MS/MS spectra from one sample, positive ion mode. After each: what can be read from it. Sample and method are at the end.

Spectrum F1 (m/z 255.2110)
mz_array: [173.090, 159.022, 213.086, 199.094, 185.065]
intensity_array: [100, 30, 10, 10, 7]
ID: The ion is C19H27+. A better scan would help confirm this. Some main peaks are unassigned, so the spectrum may be mixed. Retention time: 7.3 min.

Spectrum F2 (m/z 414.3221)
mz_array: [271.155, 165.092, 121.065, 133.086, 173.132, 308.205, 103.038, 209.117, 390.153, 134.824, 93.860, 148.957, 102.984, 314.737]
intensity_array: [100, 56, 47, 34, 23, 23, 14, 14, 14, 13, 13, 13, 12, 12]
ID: The ion is C23H44NO5+. A better scan would help confirm this. Retention time: 7.1 min.
Assigned peaks: m/z 271.155 C14H23O5+; m/z 209.117 C12H17O3+; m/z 173.132 C13H17+; m/z 165.092 C10H13O2+; m/z 121.065 C8H9O+; m/z 103.038 C4H7O3+

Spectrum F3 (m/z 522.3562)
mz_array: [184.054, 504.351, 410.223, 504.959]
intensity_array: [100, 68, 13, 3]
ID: Best ion formula, uncertain: C26H53NO7P+. A better scan would help confirm this. Retention time: 7.7 min.

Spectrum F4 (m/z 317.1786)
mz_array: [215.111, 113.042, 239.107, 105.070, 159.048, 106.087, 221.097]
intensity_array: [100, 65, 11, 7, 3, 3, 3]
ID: Likely formula C16H28O4S ([M+H]+, ion C16H29O4S+). Retention time: 7.2 min.
Assigned peaks: m/z 215.111 C11H19O2S+; m/z 113.042 C6H9S+; m/z 105.070 C8H9+

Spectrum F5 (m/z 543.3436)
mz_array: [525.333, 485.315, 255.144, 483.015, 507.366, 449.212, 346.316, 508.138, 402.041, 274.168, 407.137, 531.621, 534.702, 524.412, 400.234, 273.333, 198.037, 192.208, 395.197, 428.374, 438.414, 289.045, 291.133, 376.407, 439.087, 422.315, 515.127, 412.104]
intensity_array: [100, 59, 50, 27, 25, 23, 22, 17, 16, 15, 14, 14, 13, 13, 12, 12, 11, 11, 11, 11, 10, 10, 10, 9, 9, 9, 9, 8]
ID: Best ion formula, uncertain: C31H47N2O6+. Retention time: 7.6 min.

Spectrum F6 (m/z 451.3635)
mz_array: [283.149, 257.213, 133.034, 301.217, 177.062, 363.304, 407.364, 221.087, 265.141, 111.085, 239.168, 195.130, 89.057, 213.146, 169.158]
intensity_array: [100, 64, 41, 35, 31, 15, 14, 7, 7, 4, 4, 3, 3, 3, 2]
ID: The ion is C24H51O7+. Another ion of the same compound would help confirm this. Some main peaks are unassigned, so the spectrum may be mixed. Retention time: 7.5 min.

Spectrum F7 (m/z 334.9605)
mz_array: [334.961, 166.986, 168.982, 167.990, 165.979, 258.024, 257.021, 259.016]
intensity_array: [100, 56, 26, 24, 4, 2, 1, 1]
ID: Likely inorganic or metal-containing ion. Retention time: 7.2 min.

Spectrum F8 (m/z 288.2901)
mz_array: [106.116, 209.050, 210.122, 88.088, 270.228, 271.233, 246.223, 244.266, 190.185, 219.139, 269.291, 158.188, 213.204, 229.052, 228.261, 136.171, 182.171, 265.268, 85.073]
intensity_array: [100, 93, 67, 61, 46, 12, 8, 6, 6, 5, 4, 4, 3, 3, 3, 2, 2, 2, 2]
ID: Best ion formula, uncertain: C17H38NO2+. Some main peaks are unassigned, so the spectrum may be mixed. Retention time: 7.7 min.

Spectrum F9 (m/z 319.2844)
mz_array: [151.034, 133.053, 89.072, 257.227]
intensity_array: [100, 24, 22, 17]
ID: The ion is C18H39O4+. A better scan would help confirm this. Some main peaks are unassigned, so the spectrum may be mixed. Retention time: 8.0 min.

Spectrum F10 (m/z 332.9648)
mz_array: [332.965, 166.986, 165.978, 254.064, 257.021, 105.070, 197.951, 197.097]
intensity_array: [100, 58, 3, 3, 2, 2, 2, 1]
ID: The ion at 166.986 would be the monomer if this is a proton-bound dimer. Ranked ion formulas (unconfirmed): C10H6FN2O6S2+, score 0.74. Top candidate: [M+H]+ of C10H5FN2O6S2. Retention time: 7.3 min.

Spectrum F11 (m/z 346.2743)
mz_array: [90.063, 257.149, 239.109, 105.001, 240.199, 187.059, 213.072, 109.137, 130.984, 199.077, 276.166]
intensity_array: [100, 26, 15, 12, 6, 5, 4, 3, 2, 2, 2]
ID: The ion is C22H36NO2+. A better scan would help confirm this. Some main peaks are unassigned, so the spectrum may be mixed. Retention time: 7.5 min.

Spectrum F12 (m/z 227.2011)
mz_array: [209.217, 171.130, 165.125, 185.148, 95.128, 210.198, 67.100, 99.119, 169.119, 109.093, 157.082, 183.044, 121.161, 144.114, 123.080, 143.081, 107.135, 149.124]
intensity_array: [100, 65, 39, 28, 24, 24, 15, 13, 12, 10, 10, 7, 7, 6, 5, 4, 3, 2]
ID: Best ion formula, uncertain: C14H27O2+. A better scan would help confirm this. Some main peaks are unassigned, so the spectrum may be mixed. Retention time: 7.1 min.

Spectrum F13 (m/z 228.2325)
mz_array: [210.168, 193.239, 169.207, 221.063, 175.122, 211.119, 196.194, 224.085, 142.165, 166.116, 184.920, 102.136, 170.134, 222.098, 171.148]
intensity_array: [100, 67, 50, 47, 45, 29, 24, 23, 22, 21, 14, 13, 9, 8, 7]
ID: Best ion formula, uncertain: C14H30NO+. A better scan would help confirm this. Some main peaks are unassigned, so the spectrum may be mixed. Retention time: 7.4 min.

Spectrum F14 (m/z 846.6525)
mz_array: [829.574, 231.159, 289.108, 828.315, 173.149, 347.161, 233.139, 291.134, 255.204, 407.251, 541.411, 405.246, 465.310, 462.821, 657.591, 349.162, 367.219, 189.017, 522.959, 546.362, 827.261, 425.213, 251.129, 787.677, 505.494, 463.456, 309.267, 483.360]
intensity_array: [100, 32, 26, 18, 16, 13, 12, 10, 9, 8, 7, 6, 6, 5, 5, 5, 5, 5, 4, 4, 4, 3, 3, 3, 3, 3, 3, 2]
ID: Best ion formula, uncertain: C43H92NO14+. A better scan would help confirm this. Some main peaks are unassigned, so the spectrum may be mixed. Retention time: 7.4 min.

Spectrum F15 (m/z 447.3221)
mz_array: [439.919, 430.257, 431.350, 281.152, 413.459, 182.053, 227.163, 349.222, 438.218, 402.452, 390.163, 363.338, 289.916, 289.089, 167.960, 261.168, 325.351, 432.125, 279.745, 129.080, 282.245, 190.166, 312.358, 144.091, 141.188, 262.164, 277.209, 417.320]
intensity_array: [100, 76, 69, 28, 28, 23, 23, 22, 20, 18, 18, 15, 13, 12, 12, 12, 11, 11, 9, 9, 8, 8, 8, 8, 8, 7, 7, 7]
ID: Best ion formula, uncertain: C26H43N2O4+. Another ion of the same compound would help confirm this. Some main peaks are unassigned, so the spectrum may be mixed. Retention time: 7.3 min.

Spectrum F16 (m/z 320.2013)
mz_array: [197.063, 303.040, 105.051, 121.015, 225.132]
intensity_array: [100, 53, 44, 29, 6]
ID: The ion is C22H26NO+. A better scan would help confirm this. Some main peaks are unassigned, so the spectrum may be mixed. Retention time: 7.6 min.

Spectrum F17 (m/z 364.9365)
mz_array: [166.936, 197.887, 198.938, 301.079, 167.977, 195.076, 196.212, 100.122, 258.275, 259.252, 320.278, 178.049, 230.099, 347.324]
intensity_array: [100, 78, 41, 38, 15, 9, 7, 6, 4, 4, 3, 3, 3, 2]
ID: Likely inorganic or metal-containing ion. A better scan would help confirm this. Retention time: 7.9 min.

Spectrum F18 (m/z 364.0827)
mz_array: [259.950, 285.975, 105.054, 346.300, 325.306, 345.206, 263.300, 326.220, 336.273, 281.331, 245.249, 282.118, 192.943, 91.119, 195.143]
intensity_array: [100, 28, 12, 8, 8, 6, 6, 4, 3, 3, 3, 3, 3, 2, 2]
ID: The ion is C21H18NOS2+. A better scan would help confirm this. Some main peaks are unassigned, so the spectrum may be mixed. Retention time: 7.3 min.

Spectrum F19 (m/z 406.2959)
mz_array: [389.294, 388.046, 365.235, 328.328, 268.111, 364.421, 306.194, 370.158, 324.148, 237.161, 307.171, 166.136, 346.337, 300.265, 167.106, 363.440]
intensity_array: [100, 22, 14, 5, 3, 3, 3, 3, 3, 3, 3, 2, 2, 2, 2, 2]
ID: Best ion formula, uncertain: C24H40NO4+. Retention time: 7.3 min.
Assigned peaks: m/z 389.294 C24H39NO3+•

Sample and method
Organism or sample type: Homo sapiens
Instrument: LTQ Orbitrap Velos
Run details: strain: HEK293T-ACE2; material: cells; treatment: SARS-CoV-2 infection (USA-WA1/2020)
Title: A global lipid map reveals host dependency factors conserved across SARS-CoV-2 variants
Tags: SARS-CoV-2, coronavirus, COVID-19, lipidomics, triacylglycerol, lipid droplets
